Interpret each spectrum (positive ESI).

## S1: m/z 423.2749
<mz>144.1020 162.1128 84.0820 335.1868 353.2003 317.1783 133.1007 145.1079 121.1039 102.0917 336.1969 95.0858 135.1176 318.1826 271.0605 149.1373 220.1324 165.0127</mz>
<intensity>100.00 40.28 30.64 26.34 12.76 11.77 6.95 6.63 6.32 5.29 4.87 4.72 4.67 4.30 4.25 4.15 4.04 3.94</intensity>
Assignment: Fragments with one fitting formula: 162.1128 C7H16NO3+, 144.1020 C7H14NO2+, 133.1007 C10H13+, 102.0917 C5H12NO+. Elutes at 423 s.

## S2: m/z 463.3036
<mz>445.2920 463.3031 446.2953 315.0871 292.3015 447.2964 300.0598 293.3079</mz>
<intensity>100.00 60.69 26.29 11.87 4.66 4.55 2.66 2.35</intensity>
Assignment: Neutral losses: H2O to 445.2920. Best ion formula, uncertain: C25H44NaO6+. Elutes at 440 s.

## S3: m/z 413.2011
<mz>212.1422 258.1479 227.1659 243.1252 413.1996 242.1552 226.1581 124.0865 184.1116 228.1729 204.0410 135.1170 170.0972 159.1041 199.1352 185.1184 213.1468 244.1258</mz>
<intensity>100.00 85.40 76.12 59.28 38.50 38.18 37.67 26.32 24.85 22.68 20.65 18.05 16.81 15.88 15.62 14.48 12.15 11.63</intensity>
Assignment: Fragments with one fitting formula: 135.1170 C10H15+, 124.0865 C6H10N3+. Elutes at 445 s.

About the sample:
Source given for the study: food metagenome
Instrument: maXis
Extract: ethanol
Material: food and beverage
Method: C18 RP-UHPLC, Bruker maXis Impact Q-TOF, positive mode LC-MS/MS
Project: Global Foodomics dataset 3500
